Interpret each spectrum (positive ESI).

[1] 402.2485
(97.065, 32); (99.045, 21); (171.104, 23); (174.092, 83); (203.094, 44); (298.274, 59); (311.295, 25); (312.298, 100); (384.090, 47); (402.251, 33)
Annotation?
Best ion formula, uncertain: C20H36NO7+. The call may need more than this one scan. Estimated probability 0.62. RT 26.7 min.
Annotated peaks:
m/z 97.065 C6H9O+
m/z 99.045 C5H7O2+
m/z 203.094 C12H13NO2+•
m/z 402.251 C20H36NO7+ precursor

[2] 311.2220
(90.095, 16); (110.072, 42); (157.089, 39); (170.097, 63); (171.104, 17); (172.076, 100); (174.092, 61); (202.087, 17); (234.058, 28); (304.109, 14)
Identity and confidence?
Best ion formula, uncertain: C18H31O4+. The call may need more than this one scan. Some main peaks are unassigned, so the spectrum may be mixed. RT 26.8 min.

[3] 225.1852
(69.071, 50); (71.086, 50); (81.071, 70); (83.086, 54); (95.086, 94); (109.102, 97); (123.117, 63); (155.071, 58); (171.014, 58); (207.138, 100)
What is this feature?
Composition C14H25O2+; not identified further. Estimated probability 0.98. RT 26.8 min.
Annotated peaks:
m/z 69.071 C5H9+
m/z 71.086 C5H11+
m/z 81.071 C6H9+
m/z 83.086 C6H11+
m/z 95.086 C7H11+
m/z 109.102 C8H13+
m/z 123.117 C9H15+

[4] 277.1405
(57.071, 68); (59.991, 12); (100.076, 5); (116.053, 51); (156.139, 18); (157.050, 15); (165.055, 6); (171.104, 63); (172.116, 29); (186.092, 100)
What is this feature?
Best ion formula, uncertain: C12H25N2OS2+. This scan alone may not settle the call. RT 26.8 min.

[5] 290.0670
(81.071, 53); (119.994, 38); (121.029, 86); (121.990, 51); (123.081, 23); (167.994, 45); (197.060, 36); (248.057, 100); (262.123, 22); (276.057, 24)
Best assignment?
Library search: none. Formula candidates: C14H12NO6+ 0.33. Precursor loses C2H2O to 248.057. By mass alone: 81.071 C6H9+. RT 26.8 min.

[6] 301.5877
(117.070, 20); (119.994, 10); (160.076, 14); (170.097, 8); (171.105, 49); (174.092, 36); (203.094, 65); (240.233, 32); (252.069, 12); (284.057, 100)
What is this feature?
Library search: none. Formula: undetermined. RT 26.8 min.

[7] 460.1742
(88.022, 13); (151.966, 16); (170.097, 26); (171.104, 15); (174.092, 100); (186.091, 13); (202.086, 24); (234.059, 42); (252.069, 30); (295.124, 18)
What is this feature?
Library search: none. Formula: undetermined. RT 26.8 min.

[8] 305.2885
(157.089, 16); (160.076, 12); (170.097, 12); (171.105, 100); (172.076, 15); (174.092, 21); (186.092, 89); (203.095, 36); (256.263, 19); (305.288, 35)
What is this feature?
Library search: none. Formula: undetermined. RT 26.8 min.

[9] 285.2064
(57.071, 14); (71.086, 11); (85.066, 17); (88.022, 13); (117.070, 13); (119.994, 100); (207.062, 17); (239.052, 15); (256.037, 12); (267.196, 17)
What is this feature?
C16H29O4+; most likely C16H28O4 as [M+H]+. No structure assigned. RT 26.8 min.

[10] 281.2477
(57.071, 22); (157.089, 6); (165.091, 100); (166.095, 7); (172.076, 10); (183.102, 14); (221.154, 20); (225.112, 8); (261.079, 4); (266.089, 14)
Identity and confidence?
Best ion formula, uncertain: C18H33O2+. Some main peaks are unassigned, so the spectrum may be mixed. RT 26.8 min.

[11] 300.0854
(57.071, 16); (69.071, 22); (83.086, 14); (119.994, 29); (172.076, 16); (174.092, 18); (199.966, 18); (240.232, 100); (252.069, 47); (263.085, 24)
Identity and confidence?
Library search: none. Formula: undetermined. By mass alone: 83.086 C6H11+, 69.071 C5H9+, 57.071 C4H9+. RT 26.8 min.

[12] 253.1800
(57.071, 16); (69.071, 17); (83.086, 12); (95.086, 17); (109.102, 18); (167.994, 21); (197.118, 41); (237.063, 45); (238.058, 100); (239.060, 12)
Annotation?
C15H25O3+; most likely C15H24O3 as [M+H]+. No structure assigned. RT 26.8 min.

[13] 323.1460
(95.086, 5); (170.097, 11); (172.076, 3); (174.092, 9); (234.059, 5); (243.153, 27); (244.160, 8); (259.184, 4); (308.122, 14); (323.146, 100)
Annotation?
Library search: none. Formula: undetermined. By mass alone: 95.086 C7H11+. RT 26.8 min.

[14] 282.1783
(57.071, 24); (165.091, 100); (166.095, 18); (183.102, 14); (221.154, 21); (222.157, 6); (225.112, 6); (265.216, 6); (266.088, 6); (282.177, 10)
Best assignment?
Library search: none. Formula: undetermined. By mass alone: 57.071 C4H9+. RT 26.8 min.

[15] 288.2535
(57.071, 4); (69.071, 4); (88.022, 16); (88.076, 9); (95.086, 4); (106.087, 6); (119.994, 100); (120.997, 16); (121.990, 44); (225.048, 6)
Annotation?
Best ion formula, uncertain: C16H34NO3+. Some main peaks are unassigned, so the spectrum may be mixed. RT 26.8 min.

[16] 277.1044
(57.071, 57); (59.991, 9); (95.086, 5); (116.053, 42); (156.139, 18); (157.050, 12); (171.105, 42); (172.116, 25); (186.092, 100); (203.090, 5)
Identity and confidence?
Best ion formula, uncertain: C10H17N2O7+. The call may need more than this one scan. Some main peaks are unassigned, so the spectrum may be mixed. RT 26.8 min.

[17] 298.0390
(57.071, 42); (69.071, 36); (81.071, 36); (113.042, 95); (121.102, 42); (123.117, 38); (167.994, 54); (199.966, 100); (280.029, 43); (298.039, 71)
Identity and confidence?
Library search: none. Formula candidates: C12H12NO6S+ 0.16. Precursor loses H2O to 280.029. By mass alone: 81.071 C6H9+, 69.071 C5H9+, 57.071 C4H9+. RT 26.8 min.

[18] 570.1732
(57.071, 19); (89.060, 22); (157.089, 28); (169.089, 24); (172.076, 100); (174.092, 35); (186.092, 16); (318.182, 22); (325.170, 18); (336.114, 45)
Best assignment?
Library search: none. Formula candidates: C28H32N3O6S2+ 0.13. By mass alone: 89.060 C4H9O2+, 57.071 C4H9+. RT 26.8 min.

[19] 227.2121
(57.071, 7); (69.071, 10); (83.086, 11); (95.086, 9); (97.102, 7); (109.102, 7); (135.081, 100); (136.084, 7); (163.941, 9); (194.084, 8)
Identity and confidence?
Best ion formula, uncertain: C13H27N2O+. Some main peaks are unassigned, so the spectrum may be mixed. RT 26.8 min.

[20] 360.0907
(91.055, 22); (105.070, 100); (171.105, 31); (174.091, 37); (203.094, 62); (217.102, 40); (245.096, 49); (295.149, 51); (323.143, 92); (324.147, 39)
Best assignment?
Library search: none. Formula: undetermined. By mass alone: 105.070 C8H9+, 91.055 C7H7+. RT 26.8 min.

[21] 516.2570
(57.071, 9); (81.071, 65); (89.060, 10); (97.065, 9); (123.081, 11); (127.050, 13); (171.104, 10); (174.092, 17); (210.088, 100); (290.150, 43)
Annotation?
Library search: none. Formula candidates: C23H38N3O10+ 0.09. By mass alone: 127.050 C5H7N2O2+, 123.081 C8H11O+, 97.065 C6H9O+, 89.060 C4H9O2+, 81.071 C6H9+, 57.071 C4H9+. RT 26.8 min.

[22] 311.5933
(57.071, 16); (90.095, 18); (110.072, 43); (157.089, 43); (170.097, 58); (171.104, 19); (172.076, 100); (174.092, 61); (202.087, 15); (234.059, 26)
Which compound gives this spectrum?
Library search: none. Formula: undetermined. By mass alone: 110.072 C5H8N3+, 57.071 C4H9+. RT 26.8 min.

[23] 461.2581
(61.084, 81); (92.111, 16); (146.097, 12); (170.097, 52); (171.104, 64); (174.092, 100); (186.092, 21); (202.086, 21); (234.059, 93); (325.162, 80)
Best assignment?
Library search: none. Formula: undetermined. By mass alone: 146.097 C10H12N+. RT 26.8 min.

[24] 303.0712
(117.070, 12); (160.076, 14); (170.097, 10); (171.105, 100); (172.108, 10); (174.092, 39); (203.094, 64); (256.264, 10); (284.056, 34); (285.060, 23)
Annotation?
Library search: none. Formula: undetermined. RT 26.8 min.

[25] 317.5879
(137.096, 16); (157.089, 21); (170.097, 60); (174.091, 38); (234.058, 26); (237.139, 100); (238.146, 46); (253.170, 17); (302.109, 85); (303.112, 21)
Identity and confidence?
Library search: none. Formula: undetermined. RT 26.8 min.

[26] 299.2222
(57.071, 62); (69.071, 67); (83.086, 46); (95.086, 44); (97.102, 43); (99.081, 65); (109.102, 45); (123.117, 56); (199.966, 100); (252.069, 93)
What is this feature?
Best ion formula, uncertain: C17H31O4+. Estimated probability 0.57. RT 26.8 min.
Annotated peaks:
m/z 57.071 C4H9+
m/z 69.071 C5H9+
m/z 83.086 C6H11+
m/z 95.086 C7H11+
m/z 97.102 C7H13+
m/z 99.081 C6H11O+
m/z 109.102 C8H13+
m/z 123.117 C9H15+

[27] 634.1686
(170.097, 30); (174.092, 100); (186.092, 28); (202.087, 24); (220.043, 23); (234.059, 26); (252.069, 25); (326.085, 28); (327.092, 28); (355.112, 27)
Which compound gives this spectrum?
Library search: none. Formula: undetermined. RT 26.9 min.

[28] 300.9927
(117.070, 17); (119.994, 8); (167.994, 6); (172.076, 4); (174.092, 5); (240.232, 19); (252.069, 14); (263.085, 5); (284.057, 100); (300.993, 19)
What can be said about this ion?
Composition C14H9N2S3+; not identified further. This scan alone may not settle the call. Some main peaks are unassigned, so the spectrum may be mixed. RT 26.9 min.

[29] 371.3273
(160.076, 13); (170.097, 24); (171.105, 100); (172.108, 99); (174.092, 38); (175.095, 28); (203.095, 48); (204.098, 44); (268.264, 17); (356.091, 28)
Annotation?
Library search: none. Formula: undetermined. RT 26.9 min.

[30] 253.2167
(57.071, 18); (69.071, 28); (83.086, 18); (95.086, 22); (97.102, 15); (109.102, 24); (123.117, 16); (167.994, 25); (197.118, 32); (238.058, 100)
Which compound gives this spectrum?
Composition C16H29O2+; not identified further. RT 26.9 min.

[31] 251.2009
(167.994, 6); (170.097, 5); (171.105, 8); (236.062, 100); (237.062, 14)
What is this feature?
Best ion formula, uncertain: C16H27O2+. This ion alone may not settle the call. RT 26.9 min.

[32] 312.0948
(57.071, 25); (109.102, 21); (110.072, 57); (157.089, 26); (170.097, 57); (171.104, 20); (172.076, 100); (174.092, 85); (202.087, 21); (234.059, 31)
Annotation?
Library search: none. Formula: undetermined. By mass alone: 110.072 C5H8N3+, 109.102 C8H13+, 57.071 C4H9+. RT 26.9 min.

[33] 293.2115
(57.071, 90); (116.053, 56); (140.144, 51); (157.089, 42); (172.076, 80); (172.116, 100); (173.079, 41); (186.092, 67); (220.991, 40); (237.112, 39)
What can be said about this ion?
Best ion formula, uncertain: C18H29O3+. Some main peaks are unassigned, so the spectrum may be mixed. RT 26.9 min.

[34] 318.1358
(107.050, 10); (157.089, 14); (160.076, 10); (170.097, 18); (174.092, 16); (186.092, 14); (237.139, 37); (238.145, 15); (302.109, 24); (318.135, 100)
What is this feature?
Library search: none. Formula: undetermined. By mass alone: 107.050 C7H7O+. RT 26.9 min.

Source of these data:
Source given for the study: environmental samples
Method: amino acid targeted analysis
Material: fracking fluid
Study: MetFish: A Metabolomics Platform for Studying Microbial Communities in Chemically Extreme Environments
